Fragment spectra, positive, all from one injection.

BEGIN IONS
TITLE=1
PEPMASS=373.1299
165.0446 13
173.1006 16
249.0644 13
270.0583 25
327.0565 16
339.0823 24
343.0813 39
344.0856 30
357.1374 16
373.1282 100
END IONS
Composition C20H21O7+; not identified further. A better scan would help confirm this. Retention time: 5.0 min.

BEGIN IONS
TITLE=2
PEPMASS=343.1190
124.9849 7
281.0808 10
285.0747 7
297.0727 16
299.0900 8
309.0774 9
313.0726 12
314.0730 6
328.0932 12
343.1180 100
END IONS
Ion C19H19O6+, likely [M+H]+ of C19H18O6; structure open. Retention time: 5.3 min.

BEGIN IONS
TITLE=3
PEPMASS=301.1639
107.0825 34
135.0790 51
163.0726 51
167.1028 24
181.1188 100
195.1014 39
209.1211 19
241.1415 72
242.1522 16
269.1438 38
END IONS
Composition C15H25O6+; not identified further. A better scan would help confirm this. Much of the strong signal is not assigned to this ion. Retention time: 5.8 min.

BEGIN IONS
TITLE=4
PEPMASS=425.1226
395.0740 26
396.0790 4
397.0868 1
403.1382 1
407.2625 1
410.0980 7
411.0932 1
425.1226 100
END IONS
Ion C21H22NaO8+, likely [M+Na]+ of C21H22O8; structure open. Likely class: Flavonoids. A better scan would help confirm this. Retention time: 5.2 min.
Peak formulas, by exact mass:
  m/z 395.0740 C19H16NaO8+
  m/z 397.0868 C19H18NaO8+
  m/z 425.1226 precursor

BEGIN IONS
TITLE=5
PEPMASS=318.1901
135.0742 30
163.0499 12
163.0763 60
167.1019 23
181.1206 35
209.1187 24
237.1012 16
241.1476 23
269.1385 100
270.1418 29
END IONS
Ion C15H28NO6+, likely [M+NH4]+ of C15H24O6; structure open. A better scan would help confirm this. Retention time: 5.8 min.
Peak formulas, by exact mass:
  m/z 163.0763 C10H11O2+
  m/z 181.1206 C11H17O2+
  m/z 269.1385 C14H21O5+

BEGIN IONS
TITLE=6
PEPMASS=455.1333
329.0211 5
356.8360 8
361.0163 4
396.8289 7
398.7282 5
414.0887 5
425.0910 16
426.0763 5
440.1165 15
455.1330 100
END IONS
Ion formula probably C22H24NaO9+. A better scan would help confirm this. Retention time: 5.5 min.

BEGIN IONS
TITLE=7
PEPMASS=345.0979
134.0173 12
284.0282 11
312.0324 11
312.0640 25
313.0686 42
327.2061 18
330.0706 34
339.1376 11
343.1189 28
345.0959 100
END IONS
Ion C18H17O7+, likely [M+H]+ of C18H16O7; structure open. Retention time: 5.0 min.

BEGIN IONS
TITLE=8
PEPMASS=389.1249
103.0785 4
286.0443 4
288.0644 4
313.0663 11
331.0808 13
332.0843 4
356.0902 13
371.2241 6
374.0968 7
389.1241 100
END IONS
Composition C20H21O8+; not identified further. A better scan would help confirm this. Retention time: 5.4 min.

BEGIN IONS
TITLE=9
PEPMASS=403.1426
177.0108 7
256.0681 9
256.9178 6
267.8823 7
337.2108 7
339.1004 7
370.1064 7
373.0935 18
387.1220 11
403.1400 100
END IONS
Ion formula probably C21H23O8+. A better scan would help confirm this. Retention time: 5.1 min.

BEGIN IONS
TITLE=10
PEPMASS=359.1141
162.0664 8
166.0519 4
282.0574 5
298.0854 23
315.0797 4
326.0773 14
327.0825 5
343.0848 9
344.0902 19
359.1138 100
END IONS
Ion C19H19O7+, likely [M+H]+ of C19H18O7; structure open. Retention time: 5.6 min.

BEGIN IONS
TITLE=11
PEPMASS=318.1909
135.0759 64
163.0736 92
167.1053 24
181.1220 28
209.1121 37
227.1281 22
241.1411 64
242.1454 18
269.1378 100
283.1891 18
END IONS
Ion C15H28NO6+, likely [M+NH4]+ of C15H24O6; structure open. A better scan would help confirm this. Retention time: 5.7 min.
Peak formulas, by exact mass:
  m/z 163.0736 C10H11O2+
  m/z 167.1053 C10H15O2+
  m/z 181.1220 C11H17O2+
  m/z 227.1281 C12H19O4+
  m/z 241.1411 C13H21O4+
  m/z 269.1378 C14H21O5+

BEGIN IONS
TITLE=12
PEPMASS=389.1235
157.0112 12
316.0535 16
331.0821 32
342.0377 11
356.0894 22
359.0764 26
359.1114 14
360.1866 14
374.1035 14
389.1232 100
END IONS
Ion formula probably C20H21O8+. Likely class: Flavonoids. Retention time: 5.4 min.
Peak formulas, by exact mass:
  m/z 157.0112 C6H5O5+
  m/z 331.0821 C17H15O7+
  m/z 359.0764 C18H15O8+
  m/z 359.1114 C19H19O7+
  m/z 389.1232 precursor

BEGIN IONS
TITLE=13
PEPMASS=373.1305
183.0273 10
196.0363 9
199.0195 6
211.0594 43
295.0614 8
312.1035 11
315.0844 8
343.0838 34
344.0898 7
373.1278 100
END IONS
Ion C20H21O7+, likely [M+H]+ of C20H20O7; structure open. Likely class: Flavonoids. A better scan would help confirm this. Retention time: 4.9 min.
Ranked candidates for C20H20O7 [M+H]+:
  0.17 Sinensetin, COc1ccc(-c2cc(=O)c3c(OC)c(OC)c(OC)cc3o2)cc1OC
  0.04 Quercetin Pentamethyl Ether, COc1cc(OC)c2c(=O)c(OC)c(-c3ccc(OC)c(OC)c3)oc2c1
  0.03 COc1cc(OC)c2c(=O)cc(-c3cc(OC)c(OC)c(OC)c3)oc2c1
  0.76 none of these
Peak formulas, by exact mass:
  m/z 183.0273 C8H7O5+
  m/z 211.0594 C10H11O5+
  m/z 295.0614 C17H11O5+
  m/z 315.0844 C17H15O6+
  m/z 373.1278 precursor

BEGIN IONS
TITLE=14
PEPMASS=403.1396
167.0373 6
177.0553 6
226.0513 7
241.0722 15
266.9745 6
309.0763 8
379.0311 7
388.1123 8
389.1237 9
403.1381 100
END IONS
Composition C21H23O8+; not identified further. A better scan would help confirm this. Retention time: 5.1 min.

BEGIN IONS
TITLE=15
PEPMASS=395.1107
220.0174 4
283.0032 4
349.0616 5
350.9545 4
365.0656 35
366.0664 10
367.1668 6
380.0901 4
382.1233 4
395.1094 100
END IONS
Ion C20H20NaO7+, likely [M+Na]+ of C20H20O7; structure open. Retention time: 5.7 min.

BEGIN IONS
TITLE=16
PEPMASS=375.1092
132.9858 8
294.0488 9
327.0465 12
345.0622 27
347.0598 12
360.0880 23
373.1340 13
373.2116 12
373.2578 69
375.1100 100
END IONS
Composition C19H19O8+; not identified further. A better scan would help confirm this. Retention time: 5.3 min.

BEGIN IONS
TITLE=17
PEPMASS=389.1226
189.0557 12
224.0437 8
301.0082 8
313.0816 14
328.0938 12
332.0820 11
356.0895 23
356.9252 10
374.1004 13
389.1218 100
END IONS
Ion formula probably C20H21O8+. A better scan would help confirm this. Retention time: 5.4 min.

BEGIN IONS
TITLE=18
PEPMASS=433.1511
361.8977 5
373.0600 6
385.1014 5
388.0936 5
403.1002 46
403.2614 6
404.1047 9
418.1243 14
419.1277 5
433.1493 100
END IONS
Ion C22H25O9+, likely [M+H]+ of C22H24O9; structure open. Retention time: 5.5 min.
Peak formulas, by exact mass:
  m/z 403.1002 C20H19O9+
  m/z 433.1493 precursor

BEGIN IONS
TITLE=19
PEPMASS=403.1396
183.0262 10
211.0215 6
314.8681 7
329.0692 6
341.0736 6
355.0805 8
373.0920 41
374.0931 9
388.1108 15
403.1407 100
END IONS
Tentatively Nobiletin, COc1ccc(-c2cc(=O)c3c(OC)c(OC)c(OC)c(OC)c3o2)cc1OC or a related isomer (C21H22O8, [M+H]+). Likely class: Flavonoids. Retention time: 5.2 min.
Ranked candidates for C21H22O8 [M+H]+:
  0.26 Nobiletin, COc1ccc(-c2cc(=O)c3c(OC)c(OC)c(OC)c(OC)c3o2)cc1OC
  0.09 COc1ccc(OC)c(-c2cc(=O)c3c(OC)c(OC)c(OC)c(OC)c3o2)c1
  0.03 2-(2,4-dimethoxyphenyl)-5,6,7,8-tetramethoxychromen-4-one, COc1ccc(-c2cc(=O)c3c(OC)c(OC)c(OC)c(OC)c3o2)c(OC)c1
  0.62 none of these
Peak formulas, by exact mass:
  m/z 211.0215 C9H7O6+
  m/z 355.0805 C19H15O7+
  m/z 373.0920 C19H17O8+
  m/z 403.1407 precursor

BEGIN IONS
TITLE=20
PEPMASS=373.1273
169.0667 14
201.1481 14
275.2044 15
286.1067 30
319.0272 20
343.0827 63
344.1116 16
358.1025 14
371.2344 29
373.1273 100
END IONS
Composition C20H21O7+; not identified further. A better scan would help confirm this. Retention time: 5.7 min.

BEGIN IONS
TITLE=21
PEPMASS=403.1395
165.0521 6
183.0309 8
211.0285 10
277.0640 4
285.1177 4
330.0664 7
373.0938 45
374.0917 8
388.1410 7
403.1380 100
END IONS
Tentatively Nobiletin, COc1ccc(-c2cc(=O)c3c(OC)c(OC)c(OC)c(OC)c3o2)cc1OC or a related isomer (C21H22O8, [M+H]+). Retention time: 5.3 min.

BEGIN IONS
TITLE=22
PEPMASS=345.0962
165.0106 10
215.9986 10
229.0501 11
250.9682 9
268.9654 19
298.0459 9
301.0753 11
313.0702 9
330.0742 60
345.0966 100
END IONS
Ion C18H17O7+, likely [M+H]+ of C18H16O7; structure open. Retention time: 5.1 min.

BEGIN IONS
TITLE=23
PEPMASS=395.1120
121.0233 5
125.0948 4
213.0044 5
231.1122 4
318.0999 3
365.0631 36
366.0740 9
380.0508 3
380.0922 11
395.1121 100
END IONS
Ion C20H20NaO7+, likely [M+Na]+ of C20H20O7; structure open. A better scan would help confirm this. Retention time: 5.7 min.
Peak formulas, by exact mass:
  m/z 365.0631 C18H14NaO7+
  m/z 395.1121 precursor

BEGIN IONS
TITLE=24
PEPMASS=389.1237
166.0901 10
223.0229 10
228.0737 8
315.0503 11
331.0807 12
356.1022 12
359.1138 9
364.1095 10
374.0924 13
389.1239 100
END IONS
Composition C20H21O8+; not identified further. A better scan would help confirm this. Retention time: 5.4 min.

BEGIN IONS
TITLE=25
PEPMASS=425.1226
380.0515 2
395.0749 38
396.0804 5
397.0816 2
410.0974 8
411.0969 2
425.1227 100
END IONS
[M+Na]+ of C21H22O8, probably Nobiletin, COc1ccc(-c2cc(=O)c3c(OC)c(OC)c(OC)c(OC)c3o2)cc1OC. Likely class: Flavonoids. Retention time: 5.3 min.
Ranked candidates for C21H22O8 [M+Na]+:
  0.71 Nobiletin, COc1ccc(-c2cc(=O)c3c(OC)c(OC)c(OC)c(OC)c3o2)cc1OC
  0.29 none of these
Peak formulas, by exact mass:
  m/z 395.0749 C19H16NaO8+
  m/z 425.1227 precursor

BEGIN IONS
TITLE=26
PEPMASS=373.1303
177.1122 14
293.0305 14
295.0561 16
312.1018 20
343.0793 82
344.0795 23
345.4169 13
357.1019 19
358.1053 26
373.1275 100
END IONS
Composition C20H21O7+; not identified further. A better scan would help confirm this. Retention time: 5.0 min.

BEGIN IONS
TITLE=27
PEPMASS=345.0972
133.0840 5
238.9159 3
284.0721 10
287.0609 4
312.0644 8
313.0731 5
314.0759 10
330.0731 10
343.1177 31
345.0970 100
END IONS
Ion formula probably C18H17O7+. Retention time: 4.9 min.

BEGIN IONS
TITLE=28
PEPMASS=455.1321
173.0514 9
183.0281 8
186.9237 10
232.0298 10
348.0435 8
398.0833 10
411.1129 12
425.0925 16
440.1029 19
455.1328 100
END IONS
Composition C22H24NaO9+; not identified further. A better scan would help confirm this. Retention time: 5.5 min.

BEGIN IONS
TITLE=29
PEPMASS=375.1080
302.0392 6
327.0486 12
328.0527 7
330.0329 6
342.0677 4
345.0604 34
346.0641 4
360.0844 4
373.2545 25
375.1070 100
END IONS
Ion C19H19O8+, likely [M+H]+ of C19H18O8; structure open. Likely class: Flavonoids. Retention time: 5.3 min.
Ranked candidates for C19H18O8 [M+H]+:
  0.11 COc1ccc(O)cc1-c1cc(=O)c2c(O)c(OC)c(OC)c(OC)c2o1
  0.09 Gardenin D, COc1ccc(-c2cc(=O)c3c(O)c(OC)c(OC)c(OC)c3o2)cc1O
  0.06 8-Methoxycirsilineol, COc1cc(-c2cc(=O)c3c(O)c(OC)c(OC)c(OC)c3o2)ccc1O
  0.74 none of these
Peak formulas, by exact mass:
  m/z 327.0486 C17H11O7+
  m/z 345.0604 C17H13O8+
  m/z 375.1070 precursor

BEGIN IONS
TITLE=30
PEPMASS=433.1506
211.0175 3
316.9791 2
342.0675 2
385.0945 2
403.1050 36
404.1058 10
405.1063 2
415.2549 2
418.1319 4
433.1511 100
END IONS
Ion C22H25O9+, likely [M+H]+ of C22H24O9; structure open. Retention time: 5.5 min.

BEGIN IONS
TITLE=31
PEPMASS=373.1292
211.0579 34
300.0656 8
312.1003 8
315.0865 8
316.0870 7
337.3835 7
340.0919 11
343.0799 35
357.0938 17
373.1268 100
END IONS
Ion formula probably C20H21O7+. Likely class: Flavonoids. Retention time: 4.9 min.
Peak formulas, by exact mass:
  m/z 211.0579 C10H11O5+
  m/z 315.0865 C17H15O6+
  m/z 343.0799 C18H15O7+
  m/z 357.0938 C19H17O7+
  m/z 373.1268 precursor

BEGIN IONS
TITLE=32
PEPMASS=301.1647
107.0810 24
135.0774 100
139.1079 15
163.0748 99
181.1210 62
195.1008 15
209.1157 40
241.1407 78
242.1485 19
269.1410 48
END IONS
Ion C15H25O6+, likely [M+H]+ of C15H24O6; structure open. A better scan would help confirm this. Retention time: 5.7 min.
Peak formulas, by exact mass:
  m/z 163.0748 C10H11O2+
  m/z 181.1210 C11H17O2+
  m/z 195.1008 C11H15O3+
  m/z 209.1157 C12H17O3+
  m/z 241.1407 C13H21O4+

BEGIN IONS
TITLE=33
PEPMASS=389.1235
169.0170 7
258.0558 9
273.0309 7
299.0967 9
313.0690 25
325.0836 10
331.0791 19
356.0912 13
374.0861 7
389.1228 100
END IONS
Composition C20H21O8+; not identified further. A better scan would help confirm this. Retention time: 5.4 min.

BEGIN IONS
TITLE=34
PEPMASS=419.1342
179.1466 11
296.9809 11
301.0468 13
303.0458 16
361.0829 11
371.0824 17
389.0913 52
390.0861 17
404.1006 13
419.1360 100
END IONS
Ion C21H23O9+, likely [M+H]+ of C21H22O9; structure open. Much of the strong signal is not assigned to this ion. Retention time: 5.7 min.

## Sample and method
Species: Citrus sinensis
MS platform: maXis 4G
Material: leaf
Extract: ethanol (100%)
Data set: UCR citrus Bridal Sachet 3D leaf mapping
Keywords: citrus, orange, HLB, greening, leaf
Accession: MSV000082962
